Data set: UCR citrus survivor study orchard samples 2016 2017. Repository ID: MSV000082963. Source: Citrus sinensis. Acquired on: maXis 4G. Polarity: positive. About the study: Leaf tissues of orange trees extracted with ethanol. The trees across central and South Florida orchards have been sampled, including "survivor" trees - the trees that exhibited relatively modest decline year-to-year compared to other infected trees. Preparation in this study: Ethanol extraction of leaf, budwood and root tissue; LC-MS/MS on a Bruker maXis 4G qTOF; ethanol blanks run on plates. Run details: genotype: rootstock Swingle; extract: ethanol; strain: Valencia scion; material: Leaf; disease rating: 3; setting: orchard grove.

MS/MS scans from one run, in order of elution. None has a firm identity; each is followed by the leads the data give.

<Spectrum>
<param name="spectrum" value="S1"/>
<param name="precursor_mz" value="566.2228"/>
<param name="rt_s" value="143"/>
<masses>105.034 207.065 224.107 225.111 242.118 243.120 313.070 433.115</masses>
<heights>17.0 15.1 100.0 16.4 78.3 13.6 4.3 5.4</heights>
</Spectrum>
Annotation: Likely formula C27H35NO12 ([M+H]+, ion C27H36NO12+).
Assigned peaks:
m/z 433.115 C21H21O10+
m/z 242.118 C15H16NO2+
m/z 224.107 C15H14NO+
m/z 207.065 C11H11O4+
m/z 105.034 C7H5O+

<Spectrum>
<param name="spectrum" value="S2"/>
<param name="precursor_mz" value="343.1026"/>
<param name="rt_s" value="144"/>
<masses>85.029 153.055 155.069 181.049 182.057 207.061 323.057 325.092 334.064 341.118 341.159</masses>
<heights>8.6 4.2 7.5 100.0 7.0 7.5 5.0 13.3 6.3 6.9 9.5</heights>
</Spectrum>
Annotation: Likely formula C15H18O9 ([M+H]+, ion C15H19O9+).

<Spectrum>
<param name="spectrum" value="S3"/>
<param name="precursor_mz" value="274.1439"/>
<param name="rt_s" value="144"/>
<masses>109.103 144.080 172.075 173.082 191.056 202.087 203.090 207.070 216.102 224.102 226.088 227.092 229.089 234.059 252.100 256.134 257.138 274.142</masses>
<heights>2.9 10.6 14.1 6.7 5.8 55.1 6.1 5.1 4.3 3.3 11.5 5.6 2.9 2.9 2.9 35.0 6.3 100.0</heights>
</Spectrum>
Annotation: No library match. Formula candidates: C16H20NO3+, score 0.96. Top candidate: [M+H]+ of C16H19NO3. Assuming C16H20NO3+: fragment formulas: 256.134 C16H18NO2+, 226.088 C14H12NO2+, 216.102 C13H14NO2+, 202.087 C12H12NO2+, 172.075 C11H10NO+, 144.080 C10H10N+. Neutral losses: H2O to 256.134.

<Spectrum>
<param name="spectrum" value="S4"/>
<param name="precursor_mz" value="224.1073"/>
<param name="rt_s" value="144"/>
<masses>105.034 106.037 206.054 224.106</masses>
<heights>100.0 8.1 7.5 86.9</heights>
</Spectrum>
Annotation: Composition C15H14NO+; not identified further. This scan alone may not settle the call.
Assigned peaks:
m/z 224.106 precursor
m/z 105.034 C7H5O+

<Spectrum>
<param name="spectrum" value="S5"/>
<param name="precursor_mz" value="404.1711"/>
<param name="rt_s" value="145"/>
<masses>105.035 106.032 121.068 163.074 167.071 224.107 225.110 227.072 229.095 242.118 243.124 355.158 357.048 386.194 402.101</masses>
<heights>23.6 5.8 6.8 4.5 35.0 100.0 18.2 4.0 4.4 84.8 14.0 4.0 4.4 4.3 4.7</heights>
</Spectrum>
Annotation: [M+H]+ of C21H25NO7; a weak lead is O=C(NCC(OC1OC(CO)C(O)C(O)C1O)c1ccccc1)c1ccccc1 or something close to it.
Candidates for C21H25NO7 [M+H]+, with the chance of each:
O=C(NCC(OC1OC(CO)C(O)C(O)C1O)c1ccccc1)c1ccccc1 (0.65)
other (0.35)
Assigned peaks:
m/z 242.118 C15H16NO2+
m/z 227.072 C14H11O3+
m/z 224.107 C15H14NO+
m/z 167.071 C9H11O3+
m/z 105.035 C7H5O+

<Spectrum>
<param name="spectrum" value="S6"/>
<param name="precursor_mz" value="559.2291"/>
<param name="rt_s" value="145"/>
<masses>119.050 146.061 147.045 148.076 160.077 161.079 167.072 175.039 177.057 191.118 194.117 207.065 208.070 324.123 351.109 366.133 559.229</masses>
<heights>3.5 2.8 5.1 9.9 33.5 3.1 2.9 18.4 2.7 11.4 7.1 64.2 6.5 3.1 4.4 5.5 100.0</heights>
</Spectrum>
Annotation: Likely formula C28H34N2O10 ([M+H]+, ion C28H35N2O10+).
Candidates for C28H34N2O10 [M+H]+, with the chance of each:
CNCCc1c[nH]c2ccc(OC3OC(COC(=O)C=Cc4cc(OC)c(O)c(OC)c4)C(O)C(O)C3O)cc12 (in silico) (0.16)
other (0.84)
Assigned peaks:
m/z 559.229 precursor
m/z 366.133 C21H20NO5+
m/z 351.109 C17H19O8+
m/z 324.123 C19H18NO4+
m/z 207.065 C11H11O4+
m/z 191.118 C11H15N2O+
m/z 175.039 C10H7O3+
m/z 160.077 C10H10NO+
m/z 148.076 C9H10NO+
m/z 147.045 C9H7O2+
m/z 146.061 C9H8NO+
m/z 119.050 C8H7O+

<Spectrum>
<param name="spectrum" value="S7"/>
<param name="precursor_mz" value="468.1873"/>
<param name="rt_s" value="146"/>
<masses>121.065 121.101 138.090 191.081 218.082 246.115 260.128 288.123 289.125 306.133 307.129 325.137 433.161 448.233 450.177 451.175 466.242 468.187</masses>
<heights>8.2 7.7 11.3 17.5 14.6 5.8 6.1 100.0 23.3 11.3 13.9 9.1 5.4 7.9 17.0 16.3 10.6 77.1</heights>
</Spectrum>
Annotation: Likely formula C22H29NO10 ([M+H]+, ion C22H30NO10+).
Assigned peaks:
m/z 468.187 precursor
m/z 450.177 C22H28NO9+ loss of H2O
m/z 306.133 C16H20NO5+
m/z 288.123 C16H18NO4+
m/z 260.128 C15H18NO3+
m/z 218.082 C12H12NO3+
m/z 121.101 C9H13+
m/z 121.065 C8H9O+

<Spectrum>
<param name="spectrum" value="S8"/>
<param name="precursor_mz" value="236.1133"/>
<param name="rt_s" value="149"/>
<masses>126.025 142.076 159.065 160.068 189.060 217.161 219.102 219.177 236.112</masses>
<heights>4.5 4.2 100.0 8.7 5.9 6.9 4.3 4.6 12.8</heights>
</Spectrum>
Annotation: Tentative composition C9H18NO6+.
Candidates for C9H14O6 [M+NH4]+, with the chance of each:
triacetin, CC(=O)OCC(COC(C)=O)OC(C)=O (0.25)
other (0.75)
Assigned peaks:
m/z 236.112 precursor
m/z 159.065 C7H11O4+ loss of C2H7NO2

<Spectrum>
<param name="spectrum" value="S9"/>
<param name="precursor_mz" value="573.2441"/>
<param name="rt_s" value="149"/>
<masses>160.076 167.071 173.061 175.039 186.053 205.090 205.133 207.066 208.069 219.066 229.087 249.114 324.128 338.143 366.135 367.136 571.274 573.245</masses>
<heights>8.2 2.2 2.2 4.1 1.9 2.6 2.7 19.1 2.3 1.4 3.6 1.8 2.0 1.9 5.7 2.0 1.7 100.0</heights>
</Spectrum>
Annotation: Likely formula C29H36N2O10 ([M+H]+, ion C29H37N2O10+).
Assigned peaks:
m/z 573.245 precursor
m/z 366.135 C21H20NO5+
m/z 324.128 C12H22NO9+
m/z 249.114 C14H17O4+
m/z 229.087 C14H13O3+
m/z 219.066 C12H11O4+
m/z 207.066 C11H11O4+
m/z 205.133 C12H17N2O+
m/z 205.090 C15H11N+•
m/z 186.053 C8H10O5+•
m/z 175.039 C10H7O3+
m/z 173.061 C11H9O2+
m/z 167.071 C9H11O3+
m/z 160.076 C10H10NO+

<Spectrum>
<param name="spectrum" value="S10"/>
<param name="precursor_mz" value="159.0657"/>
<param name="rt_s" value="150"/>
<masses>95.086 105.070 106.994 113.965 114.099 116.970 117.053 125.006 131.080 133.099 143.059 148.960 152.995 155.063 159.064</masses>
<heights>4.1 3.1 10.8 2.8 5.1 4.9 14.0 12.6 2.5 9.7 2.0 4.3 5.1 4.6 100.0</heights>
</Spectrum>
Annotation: Composition C7H11O4+; not identified further. This scan alone may not settle the call.

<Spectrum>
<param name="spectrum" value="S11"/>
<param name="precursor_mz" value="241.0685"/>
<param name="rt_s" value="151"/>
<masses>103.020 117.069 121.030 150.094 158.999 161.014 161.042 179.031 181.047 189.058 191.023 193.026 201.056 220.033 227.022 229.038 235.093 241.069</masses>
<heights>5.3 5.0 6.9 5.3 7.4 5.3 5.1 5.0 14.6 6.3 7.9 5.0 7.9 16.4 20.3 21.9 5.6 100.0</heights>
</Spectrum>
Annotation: Tentative composition C9H14NaO6+. This scan alone may not settle the call.

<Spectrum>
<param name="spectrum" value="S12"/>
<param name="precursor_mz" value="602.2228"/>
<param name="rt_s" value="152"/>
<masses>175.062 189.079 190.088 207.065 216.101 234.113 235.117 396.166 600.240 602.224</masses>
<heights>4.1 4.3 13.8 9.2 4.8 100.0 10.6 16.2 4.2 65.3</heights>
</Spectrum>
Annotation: Tentative composition C30H36NO12+.
Assigned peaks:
m/z 602.224 precursor
m/z 396.166 C19H26NO8+
m/z 234.113 C13H16NO3+
m/z 207.065 C11H11O4+

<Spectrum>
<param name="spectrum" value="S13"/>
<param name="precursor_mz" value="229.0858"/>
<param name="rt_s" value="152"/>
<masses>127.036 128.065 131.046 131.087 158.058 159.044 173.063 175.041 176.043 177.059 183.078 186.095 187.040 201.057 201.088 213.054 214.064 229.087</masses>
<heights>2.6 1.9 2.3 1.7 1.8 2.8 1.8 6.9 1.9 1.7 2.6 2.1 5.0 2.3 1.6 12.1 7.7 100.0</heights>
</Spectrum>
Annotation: Composition C14H13O3+; not identified further. This scan alone may not settle the call.

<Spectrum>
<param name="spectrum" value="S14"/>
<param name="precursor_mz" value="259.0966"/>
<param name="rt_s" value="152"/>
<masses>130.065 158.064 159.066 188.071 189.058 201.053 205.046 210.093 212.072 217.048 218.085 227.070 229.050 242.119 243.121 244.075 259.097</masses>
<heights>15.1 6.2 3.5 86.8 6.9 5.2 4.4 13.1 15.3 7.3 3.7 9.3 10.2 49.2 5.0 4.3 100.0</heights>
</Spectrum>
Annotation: Composition C15H15O4+; not identified further. This scan alone may not settle the call. Much of the strong signal is not assigned to this ion.

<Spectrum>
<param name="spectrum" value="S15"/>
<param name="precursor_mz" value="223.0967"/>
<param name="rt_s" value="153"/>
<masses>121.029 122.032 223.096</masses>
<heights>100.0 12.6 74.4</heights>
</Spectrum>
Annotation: Likely formula C12H14O4 ([M+H]+, ion C12H15O4+). This scan alone may not settle the call.
Assigned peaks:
m/z 223.096 precursor
m/z 121.029 C7H5O2+
